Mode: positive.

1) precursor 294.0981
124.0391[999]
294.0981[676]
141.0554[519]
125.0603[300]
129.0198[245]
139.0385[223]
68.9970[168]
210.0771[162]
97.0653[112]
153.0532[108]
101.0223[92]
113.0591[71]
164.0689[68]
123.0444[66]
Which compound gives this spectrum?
By mass alone: 139.0385 C7H7O3+, 124.0391 C6H6NO2+, 97.0653 C6H9O+. No confident formula. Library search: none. Retention time: 0.3 min.

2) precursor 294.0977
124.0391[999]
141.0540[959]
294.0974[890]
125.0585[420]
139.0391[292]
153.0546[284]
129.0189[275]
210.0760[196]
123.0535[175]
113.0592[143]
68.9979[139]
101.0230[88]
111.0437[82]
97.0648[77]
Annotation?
By mass alone: 153.0546 C8H9O3+, 139.0391 C7H7O3+, 124.0391 C6H6NO2+, 113.0592 C6H9O2+, 111.0437 C6H7O2+, 101.0230 C4H5O3+, 97.0648 C6H9O+. No confident formula. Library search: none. Retention time: 0.3 min.

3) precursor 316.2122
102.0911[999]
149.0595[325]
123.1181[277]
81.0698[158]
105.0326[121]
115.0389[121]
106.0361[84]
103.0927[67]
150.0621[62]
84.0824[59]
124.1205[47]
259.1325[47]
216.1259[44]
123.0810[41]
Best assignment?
Best ion formula, uncertain: C16H30NO5+. A better scan would help confirm this. Retention time: 2.1 min.
Assigned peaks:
- 149.0595 = C9H9O2+
- 123.0810 = C8H11O+
- 115.0389 = C5H7O3+
- 105.0326 = C7H5O+
- 81.0698 = C6H9+

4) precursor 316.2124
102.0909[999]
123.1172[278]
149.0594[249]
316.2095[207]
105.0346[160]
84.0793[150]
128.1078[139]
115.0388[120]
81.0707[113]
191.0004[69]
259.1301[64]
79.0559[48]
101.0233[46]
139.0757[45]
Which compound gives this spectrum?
Ion C16H30NO5+, likely [M+H]+ of C16H29NO5; structure open. Class: Fatty Acyls. Retention time: 2.2 min.
Chance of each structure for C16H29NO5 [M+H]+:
- COC(=O)CCC(=O)OCCN1C(C)(C)CC(O)CC1(C)C, p=21%
- COC(=O)CCC(=O)OC1CC(C)(C)N(CCO)C(C)(C)C1 (in silico), p=6%
- other, p=73%
Assigned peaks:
- 316.2095 = C16H30NO5+ (precursor)
- 149.0594 = C9H9O2+
- 139.0757 = C8H11O2+
- 128.1078 = C7H14NO+
- 123.1172 = C9H15+
- 115.0388 = C5H7O3+
- 102.0909 = C5H12NO+
- 101.0233 = C4H5O3+
- 81.0707 = C6H9+

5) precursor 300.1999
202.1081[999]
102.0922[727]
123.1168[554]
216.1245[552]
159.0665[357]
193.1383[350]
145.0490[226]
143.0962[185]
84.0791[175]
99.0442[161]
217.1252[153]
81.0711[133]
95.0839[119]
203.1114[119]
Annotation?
Probably not a sample metabolite as such: magnesium adduct ion, MgC12H31NO4Na+. Retention time: 2.6 min.

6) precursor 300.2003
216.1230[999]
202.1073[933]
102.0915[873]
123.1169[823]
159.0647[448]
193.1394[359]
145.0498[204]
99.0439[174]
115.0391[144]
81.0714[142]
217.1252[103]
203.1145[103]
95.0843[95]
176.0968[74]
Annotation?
Probably not a sample metabolite as such: magnesium adduct ion, MgC12H31NO4Na+. Retention time: 2.6 min.

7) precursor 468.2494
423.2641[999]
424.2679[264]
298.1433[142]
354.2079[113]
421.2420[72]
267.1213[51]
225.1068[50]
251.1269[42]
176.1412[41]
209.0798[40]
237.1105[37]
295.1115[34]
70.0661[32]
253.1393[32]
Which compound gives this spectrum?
Best ion formula, uncertain: C26H34N3O5+. Some main peaks are unassigned, so the spectrum may be mixed. Retention time: 3.3 min.

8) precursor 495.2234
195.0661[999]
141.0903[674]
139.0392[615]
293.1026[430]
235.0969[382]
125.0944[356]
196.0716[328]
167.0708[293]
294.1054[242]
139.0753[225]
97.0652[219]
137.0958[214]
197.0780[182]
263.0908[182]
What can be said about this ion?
Best ion formula, uncertain: C25H35O10+. Retention time: 3.5 min.
Assigned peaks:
- 293.1026 = C15H17O6+
- 263.0908 = C14H15O5+
- 235.0969 = C13H15O4+
- 195.0661 = C10H11O4+
- 167.0708 = C9H11O3+
- 141.0903 = C8H13O2+
- 139.0753 = C8H11O2+
- 139.0392 = C7H7O3+
- 137.0958 = C9H13O+
- 97.0652 = C6H9O+

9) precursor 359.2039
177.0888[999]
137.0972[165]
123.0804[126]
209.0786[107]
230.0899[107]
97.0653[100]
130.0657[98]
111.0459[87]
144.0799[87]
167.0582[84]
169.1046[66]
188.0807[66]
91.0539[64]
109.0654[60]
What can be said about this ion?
Best ion formula, uncertain: C22H31O2S+. A better scan would help confirm this. Some main peaks are unassigned, so the spectrum may be mixed. Retention time: 3.7 min.

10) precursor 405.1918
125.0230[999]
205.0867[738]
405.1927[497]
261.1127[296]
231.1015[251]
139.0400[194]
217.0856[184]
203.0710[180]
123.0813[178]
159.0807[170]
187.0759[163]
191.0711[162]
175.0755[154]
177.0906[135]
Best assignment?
Best ion formula, uncertain: C22H29O7+. Retention time: 3.7 min.
Chance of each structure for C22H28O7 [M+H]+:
- COc1cc(C=CC=CC=CC2(C)OC3(C)C(C)OC(C)(C2O)C3O)oc(=O)c1, p=8%
- Varioxiranol L, CCC1OC2OC(C=CC=CC=Cc3cc(OC)cc(=O)o3)C(O)C2(C)C1(C)O, p=4%
- other, p=88%
Assigned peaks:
- 405.1927 = C22H29O7+ (precursor)
- 261.1127 = C15H17O4+
- 231.1015 = C14H15O3+
- 217.0856 = C13H13O3+
- 205.0867 = C12H13O3+
- 203.0710 = C12H11O3+
- 191.0711 = C11H11O3+
- 187.0759 = C12H11O2+
- 177.0906 = C11H13O2+
- 175.0755 = C11H11O2+
- 159.0807 = C11H11O+
- 125.0230 = C6H5O3+
- 123.0813 = C8H11O+

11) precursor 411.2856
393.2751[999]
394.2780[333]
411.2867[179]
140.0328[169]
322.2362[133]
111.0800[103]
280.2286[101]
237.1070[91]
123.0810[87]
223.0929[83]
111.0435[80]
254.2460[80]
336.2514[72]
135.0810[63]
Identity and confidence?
Ion C22H39N2O5+, likely [M+H]+ of C22H38N2O5; structure open. Retention time: 3.9 min.
Assigned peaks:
- 411.2867 = C22H39N2O5+ (precursor)
- 393.2751 = C22H37N2O4+ loss of H2O
- 135.0810 = C9H11O+
- 123.0810 = C8H11O+
- 111.0800 = C7H11O+
- 111.0435 = C6H7O2+

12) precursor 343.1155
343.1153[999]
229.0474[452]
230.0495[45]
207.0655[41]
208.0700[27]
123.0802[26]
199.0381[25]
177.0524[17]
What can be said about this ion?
Tentatively mycophenolic acid, COc1c(C)c2c(c(O)c1CC=C(C)CCC(=O)O)C(=O)OC2 (C17H20O6, [M+Na]+). Class: Isocoumarans. Retention time: 4.0 min.
Chance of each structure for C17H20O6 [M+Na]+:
- mycophenolic acid, COc1c(C)c2c(c(O)c1CC=C(C)CCC(=O)O)C(=O)OC2, p=56%
- COc1c(C)c2c(c(O)c1CCC1(C)CCC(=O)O1)C(=O)OC2, p=13%
- COc1c(C)c2c(c(O)c1CC=C(C)CCC(=O)O)CC(=O)O2, p=8%
- COc1c(C)c2c(c3c1CCC(C)(CCC(=O)O)O3)C(=O)OC2, p=4%
- other, p=19%
Assigned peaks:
- 343.1153 = C17H20NaO6+ (precursor)
- 229.0474 = C11H10NaO4+
- 207.0655 = C11H11O4+
- 199.0381 = C12H7O3+
- 123.0802 = C8H11O+

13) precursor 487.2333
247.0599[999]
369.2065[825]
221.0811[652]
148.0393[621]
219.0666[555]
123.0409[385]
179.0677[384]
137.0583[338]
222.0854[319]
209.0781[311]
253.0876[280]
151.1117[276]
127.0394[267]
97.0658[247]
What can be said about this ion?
By mass alone: 151.1117 C10H15O+, 127.0394 C6H7O3+. No confident formula. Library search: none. Retention time: 4.2 min.

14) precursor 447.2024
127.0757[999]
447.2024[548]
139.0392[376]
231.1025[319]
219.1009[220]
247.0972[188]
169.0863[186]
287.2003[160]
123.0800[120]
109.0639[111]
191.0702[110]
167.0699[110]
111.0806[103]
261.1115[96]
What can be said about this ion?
Best ion formula, uncertain: C24H31O8+. Retention time: 4.2 min.
Chance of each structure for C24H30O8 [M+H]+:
- epiyangambin, COc1cc(C2OCC3C(c4cc(OC)c(OC)c(OC)c4)OCC23)cc(OC)c1OC, p=8%
- COc1cc(=O)oc(C=CC=CC=CC2OC3(C)C(C)OC(C)(C2O)C3OC(C)=O)c1C, p=3%
- other, p=89%
Assigned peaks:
- 447.2024 = C24H31O8+ (precursor)
- 287.2003 = C19H27O2+
- 261.1115 = C15H17O4+
- 247.0972 = C14H15O4+
- 231.1025 = C14H15O3+
- 219.1009 = C13H15O3+
- 191.0702 = C11H11O3+
- 169.0863 = C9H13O3+
- 167.0699 = C9H11O3+
- 139.0392 = C7H7O3+
- 127.0757 = C7H11O2+
- 123.0800 = C8H11O+
- 111.0806 = C7H11O+
- 109.0639 = C7H9O+

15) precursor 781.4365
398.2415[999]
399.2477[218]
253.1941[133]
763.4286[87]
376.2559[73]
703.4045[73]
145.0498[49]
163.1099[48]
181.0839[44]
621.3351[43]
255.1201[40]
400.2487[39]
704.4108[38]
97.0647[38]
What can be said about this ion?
Best ion formula, uncertain: C41H65O14+. A better scan would help confirm this. Retention time: 4.4 min.

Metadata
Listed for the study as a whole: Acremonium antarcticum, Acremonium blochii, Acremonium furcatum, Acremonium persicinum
Acquired on: impact HD
Preparation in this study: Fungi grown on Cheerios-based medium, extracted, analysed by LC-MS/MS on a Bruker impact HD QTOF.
Method: LC-MS/MS, Bruker impact HD
Medium: Cheerios-based medium
Project: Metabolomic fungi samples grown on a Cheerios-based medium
Keywords: Metabolomic, fungi, Microbes, Cheerios
